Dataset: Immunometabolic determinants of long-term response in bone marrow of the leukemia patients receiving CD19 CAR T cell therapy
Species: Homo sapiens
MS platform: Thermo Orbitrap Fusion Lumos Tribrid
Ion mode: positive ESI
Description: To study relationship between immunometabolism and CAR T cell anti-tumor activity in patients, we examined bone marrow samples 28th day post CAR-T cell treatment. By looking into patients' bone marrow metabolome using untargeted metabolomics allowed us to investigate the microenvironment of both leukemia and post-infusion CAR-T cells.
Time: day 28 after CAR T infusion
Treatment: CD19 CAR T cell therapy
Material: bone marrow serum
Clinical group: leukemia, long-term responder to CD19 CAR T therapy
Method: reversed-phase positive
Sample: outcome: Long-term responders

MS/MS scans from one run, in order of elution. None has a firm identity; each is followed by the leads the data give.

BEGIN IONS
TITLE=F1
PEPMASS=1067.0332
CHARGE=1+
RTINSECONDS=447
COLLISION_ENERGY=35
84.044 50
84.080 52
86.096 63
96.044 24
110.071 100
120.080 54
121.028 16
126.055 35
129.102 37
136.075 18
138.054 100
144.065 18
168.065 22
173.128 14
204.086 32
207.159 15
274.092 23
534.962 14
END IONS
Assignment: By mass alone: 173.128 C8H17N2O2+, 168.065 C8H10NO3+, 144.065 C6H10NO3+, 138.054 C7H8NO2+, 136.075 C8H10NO+, 129.102 C6H13N2O+, 126.055 C6H8NO2+, 120.080 C8H10N+, 110.071 C5H8N3+, 96.044 C5H6NO+, 86.096 C5H12N+, 84.080 C5H10N+, 84.044 C4H6NO+. Often a marker: 136.075 (tyrosine immonium), 120.080 (phenylalanine immonium), 110.071 (histidine immonium); isomers are possible. No formula scored well. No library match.

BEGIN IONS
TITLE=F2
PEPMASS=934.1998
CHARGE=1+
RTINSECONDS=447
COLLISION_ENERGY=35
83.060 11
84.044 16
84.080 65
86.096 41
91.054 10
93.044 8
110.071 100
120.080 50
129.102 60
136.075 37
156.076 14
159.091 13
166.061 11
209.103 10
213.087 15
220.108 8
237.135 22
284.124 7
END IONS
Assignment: By mass alone: 159.091 C10H11N2+, 156.076 C6H10N3O2+, 136.075 C8H10NO+, 129.102 C6H13N2O+, 120.080 C8H10N+, 110.071 C5H8N3+, 93.044 C5H5N2+, 91.054 C7H7+, 86.096 C5H12N+, 84.080 C5H10N+, 84.044 C4H6NO+, 83.060 C4H7N2+. Often a marker: 136.075 (tyrosine immonium), 120.080 (phenylalanine immonium), 110.071 (histidine immonium); isomers are possible. No formula scored well. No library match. The spectrum may be mixed.

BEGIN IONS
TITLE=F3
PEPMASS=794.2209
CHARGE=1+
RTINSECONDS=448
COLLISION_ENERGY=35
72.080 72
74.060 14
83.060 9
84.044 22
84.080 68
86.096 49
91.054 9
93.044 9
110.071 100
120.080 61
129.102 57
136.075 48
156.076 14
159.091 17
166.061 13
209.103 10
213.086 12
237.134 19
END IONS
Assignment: By mass alone: 159.091 C10H11N2+, 156.076 C6H10N3O2+, 136.075 C8H10NO+, 129.102 C6H13N2O+, 120.080 C8H10N+, 110.071 C5H8N3+, 93.044 C5H5N2+, 91.054 C7H7+, 86.096 C5H12N+, 84.080 C5H10N+, 84.044 C4H6NO+, 83.060 C4H7N2+, 74.060 C3H8NO+, 72.080 C4H10N+. Often a marker: 159.091 (tryptophan immonium), 136.075 (tyrosine immonium), 120.080 (phenylalanine immonium); isomers are possible. No formula scored well. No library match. The spectrum may be mixed.

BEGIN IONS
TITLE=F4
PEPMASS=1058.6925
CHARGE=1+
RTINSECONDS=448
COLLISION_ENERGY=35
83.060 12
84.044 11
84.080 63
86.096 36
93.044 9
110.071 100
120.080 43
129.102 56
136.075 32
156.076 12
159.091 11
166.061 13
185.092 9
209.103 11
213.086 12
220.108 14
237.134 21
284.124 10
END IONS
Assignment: By mass alone: 159.091 C10H11N2+, 156.076 C6H10N3O2+, 136.075 C8H10NO+, 129.102 C6H13N2O+, 120.080 C8H10N+, 110.071 C5H8N3+, 93.044 C5H5N2+, 86.096 C5H12N+, 84.080 C5H10N+, 84.044 C4H6NO+, 83.060 C4H7N2+. Often a marker: 136.075 (tyrosine immonium), 120.080 (phenylalanine immonium), 110.071 (histidine immonium); isomers are possible. No formula scored well. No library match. The spectrum may be mixed.

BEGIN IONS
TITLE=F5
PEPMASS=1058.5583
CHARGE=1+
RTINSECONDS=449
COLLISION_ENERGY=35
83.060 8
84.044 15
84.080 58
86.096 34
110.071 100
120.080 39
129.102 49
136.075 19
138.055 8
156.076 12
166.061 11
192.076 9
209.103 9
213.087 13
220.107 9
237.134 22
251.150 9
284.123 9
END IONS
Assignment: By mass alone: 156.076 C6H10N3O2+, 138.055 C7H8NO2+, 136.075 C8H10NO+, 129.102 C6H13N2O+, 120.080 C8H10N+, 110.071 C5H8N3+, 86.096 C5H12N+, 84.080 C5H10N+, 84.044 C4H6NO+, 83.060 C4H7N2+. Often a marker: 136.075 (tyrosine immonium), 120.080 (phenylalanine immonium), 110.071 (histidine immonium); isomers are possible. No formula scored well. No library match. The spectrum may be mixed.

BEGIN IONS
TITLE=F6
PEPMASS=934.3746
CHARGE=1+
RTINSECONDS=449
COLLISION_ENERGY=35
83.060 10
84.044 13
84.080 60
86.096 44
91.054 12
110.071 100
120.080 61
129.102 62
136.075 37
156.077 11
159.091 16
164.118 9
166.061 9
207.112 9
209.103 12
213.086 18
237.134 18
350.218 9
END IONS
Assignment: By mass alone: 164.118 C9H14N3+, 159.091 C10H11N2+, 136.075 C8H10NO+, 129.102 C6H13N2O+, 120.080 C8H10N+, 110.071 C5H8N3+, 91.054 C7H7+, 86.096 C5H12N+, 84.080 C5H10N+, 84.044 C4H6NO+, 83.060 C4H7N2+. Often a marker: 159.091 (tryptophan immonium), 136.075 (tyrosine immonium), 120.080 (phenylalanine immonium); isomers are possible. No formula scored well. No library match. The spectrum may be mixed.

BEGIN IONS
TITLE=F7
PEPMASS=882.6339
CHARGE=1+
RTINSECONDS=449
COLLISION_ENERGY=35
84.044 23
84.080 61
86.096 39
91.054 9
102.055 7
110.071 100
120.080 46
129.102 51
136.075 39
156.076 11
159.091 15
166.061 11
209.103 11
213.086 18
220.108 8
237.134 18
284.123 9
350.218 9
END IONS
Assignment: By mass alone: 159.091 C10H11N2+, 156.076 C6H10N3O2+, 136.075 C8H10NO+, 129.102 C6H13N2O+, 120.080 C8H10N+, 110.071 C5H8N3+, 102.055 C4H8NO2+, 91.054 C7H7+, 86.096 C5H12N+, 84.080 C5H10N+, 84.044 C4H6NO+. Often a marker: 159.091 (tryptophan immonium), 136.075 (tyrosine immonium), 120.080 (phenylalanine immonium); isomers are possible. No formula scored well. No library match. The spectrum may be mixed.

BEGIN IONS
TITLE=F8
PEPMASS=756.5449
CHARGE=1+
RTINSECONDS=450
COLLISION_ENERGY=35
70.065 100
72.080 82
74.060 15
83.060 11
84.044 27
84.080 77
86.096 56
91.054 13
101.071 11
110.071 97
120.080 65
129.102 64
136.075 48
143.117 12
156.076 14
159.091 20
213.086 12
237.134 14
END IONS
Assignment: By mass alone: 159.091 C10H11N2+, 156.076 C6H10N3O2+, 143.117 C7H15N2O+, 136.075 C8H10NO+, 129.102 C6H13N2O+, 120.080 C8H10N+, 110.071 C5H8N3+, 101.071 C4H9N2O+, 91.054 C7H7+, 86.096 C5H12N+, 84.080 C5H10N+, 84.044 C4H6NO+, 83.060 C4H7N2+, 74.060 C3H8NO+, 72.080 C4H10N+, 70.065 C4H8N+. Often a marker: 159.091 (tryptophan immonium), 136.075 (tyrosine immonium), 120.080 (phenylalanine immonium); isomers are possible. No formula scored well. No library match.

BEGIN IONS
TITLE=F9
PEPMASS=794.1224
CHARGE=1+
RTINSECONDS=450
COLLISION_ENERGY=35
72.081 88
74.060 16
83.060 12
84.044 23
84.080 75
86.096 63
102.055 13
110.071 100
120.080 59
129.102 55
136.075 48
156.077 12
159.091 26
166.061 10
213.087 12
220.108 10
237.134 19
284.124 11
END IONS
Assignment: By mass alone: 159.091 C10H11N2+, 156.077 C6H10N3O2+, 136.075 C8H10NO+, 129.102 C6H13N2O+, 120.080 C8H10N+, 110.071 C5H8N3+, 102.055 C4H8NO2+, 86.096 C5H12N+, 84.080 C5H10N+, 84.044 C4H6NO+, 83.060 C4H7N2+, 74.060 C3H8NO+, 72.081 C4H10N+. Often a marker: 159.091 (tryptophan immonium), 136.075 (tyrosine immonium), 120.080 (phenylalanine immonium); isomers are possible. No formula scored well. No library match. The spectrum may be mixed.

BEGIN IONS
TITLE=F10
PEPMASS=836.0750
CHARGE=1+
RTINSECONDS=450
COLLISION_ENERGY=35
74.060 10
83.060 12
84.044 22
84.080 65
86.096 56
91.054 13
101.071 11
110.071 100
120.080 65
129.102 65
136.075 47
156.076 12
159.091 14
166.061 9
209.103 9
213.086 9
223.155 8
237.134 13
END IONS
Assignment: By mass alone: 159.091 C10H11N2+, 156.076 C6H10N3O2+, 136.075 C8H10NO+, 129.102 C6H13N2O+, 120.080 C8H10N+, 110.071 C5H8N3+, 101.071 C4H9N2O+, 91.054 C7H7+, 86.096 C5H12N+, 84.080 C5H10N+, 84.044 C4H6NO+, 83.060 C4H7N2+, 74.060 C3H8NO+. Often a marker: 136.075 (tyrosine immonium), 120.080 (phenylalanine immonium), 110.071 (histidine immonium); isomers are possible. No formula scored well. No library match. The spectrum may be mixed.

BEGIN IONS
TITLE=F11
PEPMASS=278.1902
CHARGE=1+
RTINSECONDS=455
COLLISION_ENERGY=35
91.054 3 C7H7+
105.070 2 C8H9+
172.112 3 C12H14N+
186.128 15 C13H16N+
200.143 3 C14H18N+
201.151 5 C14H19N+•
234.128 45 C17H16N+
248.143 2 C18H18N+
249.151 21 C18H19N+•
278.190 100 C20H24N+ precursor
END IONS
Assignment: Tentative composition C20H24N+. The call may need more than this one scan. Estimated probability 0.57.

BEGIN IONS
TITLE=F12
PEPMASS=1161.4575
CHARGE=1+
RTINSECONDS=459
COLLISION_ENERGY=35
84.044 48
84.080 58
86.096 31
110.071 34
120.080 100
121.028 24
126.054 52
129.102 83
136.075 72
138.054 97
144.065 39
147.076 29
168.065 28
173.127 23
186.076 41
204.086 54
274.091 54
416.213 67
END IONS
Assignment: By mass alone: 173.127 C8H17N2O2+, 168.065 C8H10NO3+, 147.076 C5H11N2O3+, 144.065 C6H10NO3+, 138.054 C7H8NO2+, 136.075 C8H10NO+, 129.102 C6H13N2O+, 126.054 C6H8NO2+, 120.080 C8H10N+, 110.071 C5H8N3+, 86.096 C5H12N+, 84.080 C5H10N+, 84.044 C4H6NO+. Often a marker: 136.075 (tyrosine immonium), 120.080 (phenylalanine immonium), 110.071 (histidine immonium); isomers are possible. No formula scored well. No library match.

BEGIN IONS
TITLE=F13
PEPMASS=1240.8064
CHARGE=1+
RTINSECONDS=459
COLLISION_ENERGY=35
86.096 30 C5H12N+
96.044 20 C5H6NO+
110.071 47 C5H8N3+
120.080 43 C8H10N+
121.028 18 C7H5O2+
126.054 39 C6H8NO2+
129.102 36 C6H13N2O+
136.075 34 C8H10NO+
138.054 100 C7H8NO2+
144.066 16 C6H10NO3+
168.065 19 C8H10NO3+
173.128 13 C8H17N2O2+
186.075 32
201.123 13
204.086 45
274.091 46
292.103 15
366.138 26
END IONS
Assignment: Tentative composition C62H111KN11O12+. Estimated probability 0.70.

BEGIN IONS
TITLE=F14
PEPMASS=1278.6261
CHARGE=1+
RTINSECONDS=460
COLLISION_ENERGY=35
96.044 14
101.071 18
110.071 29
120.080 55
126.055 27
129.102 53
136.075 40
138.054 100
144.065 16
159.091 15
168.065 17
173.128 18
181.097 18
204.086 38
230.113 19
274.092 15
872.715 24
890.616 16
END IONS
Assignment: By mass alone: 173.128 C8H17N2O2+, 168.065 C8H10NO3+, 159.091 C10H11N2+, 144.065 C6H10NO3+, 138.054 C7H8NO2+, 136.075 C8H10NO+, 129.102 C6H13N2O+, 126.055 C6H8NO2+, 120.080 C8H10N+, 110.071 C5H8N3+, 101.071 C4H9N2O+, 96.044 C5H6NO+. Often a marker: 136.075 (tyrosine immonium), 120.080 (phenylalanine immonium), 110.071 (histidine immonium); isomers are possible. No formula scored well. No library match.

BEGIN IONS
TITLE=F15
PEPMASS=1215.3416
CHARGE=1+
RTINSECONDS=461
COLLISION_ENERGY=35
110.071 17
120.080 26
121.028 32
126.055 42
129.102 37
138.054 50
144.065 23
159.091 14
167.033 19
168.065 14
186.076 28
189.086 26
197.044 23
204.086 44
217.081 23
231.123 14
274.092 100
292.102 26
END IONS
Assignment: By mass alone: 168.065 C8H10NO3+, 159.091 C10H11N2+, 144.065 C6H10NO3+, 138.054 C7H8NO2+, 129.102 C6H13N2O+, 126.055 C6H8NO2+, 120.080 C8H10N+, 110.071 C5H8N3+. Often a marker: 120.080 (phenylalanine immonium), 110.071 (histidine immonium); isomers are possible. No formula scored well. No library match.

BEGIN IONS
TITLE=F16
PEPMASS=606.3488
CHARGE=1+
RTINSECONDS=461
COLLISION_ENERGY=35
69.070 5 C5H9+
81.070 6 C6H9+
85.028 100 C4H5O2+
95.085 6 C7H11+
109.101 7 C8H13+
135.116 6 C10H15+
144.102 8 C7H14NO2+
149.132 5 C11H17+
205.195 7 C15H25+
223.205 8 C15H27O+
269.211 11 C16H29O3+
287.221 28 C16H31O4+
325.237 6 C19H33O4+
353.231 5 C20H33O5+
606.347 44 C29H52NO12+ precursor
END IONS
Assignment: Tentative composition C29H52NO12+. Estimated probability 0.85.

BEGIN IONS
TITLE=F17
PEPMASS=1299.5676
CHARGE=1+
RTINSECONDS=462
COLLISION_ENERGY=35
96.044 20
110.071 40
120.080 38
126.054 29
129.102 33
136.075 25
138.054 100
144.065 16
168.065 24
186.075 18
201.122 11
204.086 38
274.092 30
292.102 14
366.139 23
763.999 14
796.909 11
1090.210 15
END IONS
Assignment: By mass alone: 168.065 C8H10NO3+, 144.065 C6H10NO3+, 138.054 C7H8NO2+, 136.075 C8H10NO+, 129.102 C6H13N2O+, 126.054 C6H8NO2+, 120.080 C8H10N+, 110.071 C5H8N3+, 96.044 C5H6NO+. Often a marker: 136.075 (tyrosine immonium), 120.080 (phenylalanine immonium), 110.071 (histidine immonium); isomers are possible. No formula scored well. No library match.

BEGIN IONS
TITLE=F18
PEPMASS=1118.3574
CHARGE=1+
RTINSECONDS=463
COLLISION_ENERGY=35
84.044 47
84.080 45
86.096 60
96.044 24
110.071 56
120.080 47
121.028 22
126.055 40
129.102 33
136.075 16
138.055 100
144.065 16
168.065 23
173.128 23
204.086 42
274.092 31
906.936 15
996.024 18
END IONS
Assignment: By mass alone: 173.128 C8H17N2O2+, 168.065 C8H10NO3+, 144.065 C6H10NO3+, 138.055 C7H8NO2+, 136.075 C8H10NO+, 129.102 C6H13N2O+, 126.055 C6H8NO2+, 120.080 C8H10N+, 110.071 C5H8N3+, 96.044 C5H6NO+, 86.096 C5H12N+, 84.080 C5H10N+, 84.044 C4H6NO+. Often a marker: 136.075 (tyrosine immonium), 120.080 (phenylalanine immonium), 110.071 (histidine immonium); isomers are possible. No formula scored well. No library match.

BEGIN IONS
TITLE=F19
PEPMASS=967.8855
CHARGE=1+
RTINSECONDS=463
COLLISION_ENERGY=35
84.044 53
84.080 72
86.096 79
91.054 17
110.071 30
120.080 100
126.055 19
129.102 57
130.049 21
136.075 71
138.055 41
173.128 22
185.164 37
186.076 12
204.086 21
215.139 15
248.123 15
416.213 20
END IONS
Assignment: By mass alone: 173.128 C8H17N2O2+, 138.055 C7H8NO2+, 136.075 C8H10NO+, 130.049 C5H8NO3+, 129.102 C6H13N2O+, 126.055 C6H8NO2+, 120.080 C8H10N+, 110.071 C5H8N3+, 91.054 C7H7+, 86.096 C5H12N+, 84.080 C5H10N+, 84.044 C4H6NO+. Often a marker: 136.075 (tyrosine immonium), 120.080 (phenylalanine immonium), 110.071 (histidine immonium); isomers are possible. No formula scored well. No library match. The spectrum may be mixed.

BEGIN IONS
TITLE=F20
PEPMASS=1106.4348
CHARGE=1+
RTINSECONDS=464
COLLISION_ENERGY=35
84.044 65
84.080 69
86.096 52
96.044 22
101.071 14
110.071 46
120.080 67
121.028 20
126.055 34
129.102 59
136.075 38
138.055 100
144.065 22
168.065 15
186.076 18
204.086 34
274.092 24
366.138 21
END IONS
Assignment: By mass alone: 168.065 C8H10NO3+, 144.065 C6H10NO3+, 138.055 C7H8NO2+, 136.075 C8H10NO+, 129.102 C6H13N2O+, 126.055 C6H8NO2+, 120.080 C8H10N+, 110.071 C5H8N3+, 101.071 C4H9N2O+, 96.044 C5H6NO+, 86.096 C5H12N+, 84.080 C5H10N+, 84.044 C4H6NO+. Often a marker: 136.075 (tyrosine immonium), 120.080 (phenylalanine immonium), 110.071 (histidine immonium); isomers are possible. No formula scored well. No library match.

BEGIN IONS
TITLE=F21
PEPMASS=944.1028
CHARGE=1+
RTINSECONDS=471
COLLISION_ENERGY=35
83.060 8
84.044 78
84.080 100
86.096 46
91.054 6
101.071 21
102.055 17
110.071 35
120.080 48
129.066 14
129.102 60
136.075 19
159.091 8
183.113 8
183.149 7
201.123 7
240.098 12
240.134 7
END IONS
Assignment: By mass alone: 159.091 C10H11N2+, 136.075 C8H10NO+, 129.102 C6H13N2O+, 129.066 C5H9N2O2+, 120.080 C8H10N+, 110.071 C5H8N3+, 102.055 C4H8NO2+, 101.071 C4H9N2O+, 91.054 C7H7+, 86.096 C5H12N+, 84.080 C5H10N+, 84.044 C4H6NO+, 83.060 C4H7N2+. Often a marker: 136.075 (tyrosine immonium), 120.080 (phenylalanine immonium), 110.071 (histidine immonium); isomers are possible. No formula scored well. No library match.

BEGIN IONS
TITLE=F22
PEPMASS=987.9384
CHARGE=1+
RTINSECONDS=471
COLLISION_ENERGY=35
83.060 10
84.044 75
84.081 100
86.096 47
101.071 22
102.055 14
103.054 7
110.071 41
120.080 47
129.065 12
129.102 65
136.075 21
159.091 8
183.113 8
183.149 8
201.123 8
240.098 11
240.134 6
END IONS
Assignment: By mass alone: 159.091 C10H11N2+, 136.075 C8H10NO+, 129.102 C6H13N2O+, 129.065 C5H9N2O2+, 120.080 C8H10N+, 110.071 C5H8N3+, 103.054 C8H7+, 102.055 C4H8NO2+, 101.071 C4H9N2O+, 86.096 C5H12N+, 84.081 C5H10N+, 84.044 C4H6NO+, 83.060 C4H7N2+. Often a marker: 136.075 (tyrosine immonium), 120.080 (phenylalanine immonium), 110.071 (histidine immonium); isomers are possible. No formula scored well. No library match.

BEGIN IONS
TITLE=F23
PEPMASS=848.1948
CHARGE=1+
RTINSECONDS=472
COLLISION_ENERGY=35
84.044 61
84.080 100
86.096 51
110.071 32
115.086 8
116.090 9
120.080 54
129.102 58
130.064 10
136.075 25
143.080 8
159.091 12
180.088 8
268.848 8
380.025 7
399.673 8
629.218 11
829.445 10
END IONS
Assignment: By mass alone: 159.091 C10H11N2+, 136.075 C8H10NO+, 130.064 C9H8N+, 129.102 C6H13N2O+, 120.080 C8H10N+, 115.086 C5H11N2O+, 110.071 C5H8N3+, 86.096 C5H12N+, 84.080 C5H10N+, 84.044 C4H6NO+. Often a marker: 136.075 (tyrosine immonium), 120.080 (phenylalanine immonium), 110.071 (histidine immonium); isomers are possible. No formula scored well. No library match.

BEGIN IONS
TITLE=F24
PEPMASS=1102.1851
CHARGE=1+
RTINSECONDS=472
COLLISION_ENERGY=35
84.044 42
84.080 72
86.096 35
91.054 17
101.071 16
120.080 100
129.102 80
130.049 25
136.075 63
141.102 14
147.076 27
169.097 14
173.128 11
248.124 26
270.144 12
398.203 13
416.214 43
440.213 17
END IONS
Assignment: By mass alone: 173.128 C8H17N2O2+, 169.097 C8H13N2O2+, 147.076 C5H11N2O3+, 141.102 C7H13N2O+, 136.075 C8H10NO+, 130.049 C5H8NO3+, 129.102 C6H13N2O+, 120.080 C8H10N+, 101.071 C4H9N2O+, 91.054 C7H7+, 86.096 C5H12N+, 84.080 C5H10N+, 84.044 C4H6NO+. Often a marker: 136.075 (tyrosine immonium), 120.080 (phenylalanine immonium), 91.054 (benzyl or tropylium); isomers are possible. No formula scored well. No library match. The spectrum may be mixed.

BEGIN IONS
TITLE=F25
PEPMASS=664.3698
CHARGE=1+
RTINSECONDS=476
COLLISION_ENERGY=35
67.054 12 C5H7+
79.054 14 C6H7+
81.070 13 C6H9+
84.080 8 C5H10N+
85.028 59 C4H5O2+
91.054 23 C7H7+
93.070 16 C7H9+
95.085 17 C7H11+
105.069 15 C8H9+
117.070 11 C9H9+
119.085 14 C9H11+
129.102 6
131.085 10 C10H11+
133.101 10 C10H13+
144.102 9 C7H14NO2+
470.325 100 C29H44NO4+
488.336 16 C29H46NO5+
664.369 15 C35H54NO11+ precursor
END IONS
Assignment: Tentative composition C35H54NO11+. Estimated probability 0.59.
